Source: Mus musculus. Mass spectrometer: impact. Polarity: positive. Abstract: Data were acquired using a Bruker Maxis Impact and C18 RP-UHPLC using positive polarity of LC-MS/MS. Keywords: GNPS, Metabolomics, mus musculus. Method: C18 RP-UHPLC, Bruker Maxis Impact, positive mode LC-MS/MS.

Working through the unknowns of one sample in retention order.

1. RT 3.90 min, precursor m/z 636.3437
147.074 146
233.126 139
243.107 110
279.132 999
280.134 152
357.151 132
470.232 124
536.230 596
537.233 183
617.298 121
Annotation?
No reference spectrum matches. Formula: undetermined.

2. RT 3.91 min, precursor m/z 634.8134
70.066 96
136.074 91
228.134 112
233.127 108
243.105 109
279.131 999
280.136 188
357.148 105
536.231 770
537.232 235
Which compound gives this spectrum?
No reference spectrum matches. Formula: undetermined. Fragments with one fitting formula: 70.066 C4H8N+.

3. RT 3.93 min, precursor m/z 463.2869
86.096 227 C5H12N+
120.080 999
121.083 103
191.116 742
192.120 100
219.110 289 C7H15N4O4+
220.114 40
233.162 84 C9H21N4O3+
245.184 172 C12H25N2O3+
261.157 30
What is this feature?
Ion C24H39N4O5+, likely [M+H]+ of C24H38N4O5; structure open. A better scan would help confirm this. Confidence 0.78.

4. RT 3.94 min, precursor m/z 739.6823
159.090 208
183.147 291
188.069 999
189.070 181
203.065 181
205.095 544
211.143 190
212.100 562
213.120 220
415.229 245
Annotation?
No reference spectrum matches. Formula: undetermined.

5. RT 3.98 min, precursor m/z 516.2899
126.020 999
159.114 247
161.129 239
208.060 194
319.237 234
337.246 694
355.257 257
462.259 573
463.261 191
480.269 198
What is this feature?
Ion C26H44NO7S+, likely [M+H]+ of C26H43NO7S; structure open. The selected precursor is its M+2 isotope peak. Confidence 0.73.

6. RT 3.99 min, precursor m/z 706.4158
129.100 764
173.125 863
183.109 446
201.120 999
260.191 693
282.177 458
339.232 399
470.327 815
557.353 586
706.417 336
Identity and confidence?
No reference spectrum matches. Formula: undetermined.

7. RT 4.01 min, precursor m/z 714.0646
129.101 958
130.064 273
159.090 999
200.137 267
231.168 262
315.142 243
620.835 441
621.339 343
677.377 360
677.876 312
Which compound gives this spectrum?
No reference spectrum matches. Formula: undetermined.

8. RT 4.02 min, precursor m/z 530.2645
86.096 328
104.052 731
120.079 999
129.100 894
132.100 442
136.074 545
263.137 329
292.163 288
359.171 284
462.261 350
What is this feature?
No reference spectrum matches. Formula: undetermined. Fragments with one fitting formula: 86.096 C5H12N+.

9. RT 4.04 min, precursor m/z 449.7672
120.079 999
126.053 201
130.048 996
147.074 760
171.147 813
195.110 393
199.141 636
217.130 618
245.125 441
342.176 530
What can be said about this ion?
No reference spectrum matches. Formula: undetermined.

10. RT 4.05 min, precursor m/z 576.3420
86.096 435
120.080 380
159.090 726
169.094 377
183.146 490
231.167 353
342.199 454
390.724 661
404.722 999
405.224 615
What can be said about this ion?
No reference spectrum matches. Formula: undetermined. Fragments with one fitting formula: 86.096 C5H12N+.

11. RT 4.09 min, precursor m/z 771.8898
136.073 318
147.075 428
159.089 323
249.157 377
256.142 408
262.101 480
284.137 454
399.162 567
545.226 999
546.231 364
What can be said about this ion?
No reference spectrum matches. Formula: undetermined. Fragments with one fitting formula: 147.075 C5H11N2O3+.

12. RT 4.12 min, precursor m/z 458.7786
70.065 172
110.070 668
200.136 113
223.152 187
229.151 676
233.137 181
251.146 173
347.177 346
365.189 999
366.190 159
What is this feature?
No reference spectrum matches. Formula: undetermined. Fragments with one fitting formula: 70.065 C4H8N+.

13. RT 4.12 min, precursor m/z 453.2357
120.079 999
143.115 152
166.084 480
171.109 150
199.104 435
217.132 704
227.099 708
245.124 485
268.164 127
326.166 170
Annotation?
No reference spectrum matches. Formula: undetermined.

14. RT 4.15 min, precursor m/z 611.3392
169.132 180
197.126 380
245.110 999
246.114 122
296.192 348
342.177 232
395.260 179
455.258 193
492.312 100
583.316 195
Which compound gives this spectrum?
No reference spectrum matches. Formula: undetermined.

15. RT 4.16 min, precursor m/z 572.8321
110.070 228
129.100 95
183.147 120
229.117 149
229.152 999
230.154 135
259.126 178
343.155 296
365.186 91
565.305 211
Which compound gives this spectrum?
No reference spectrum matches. Formula: undetermined.
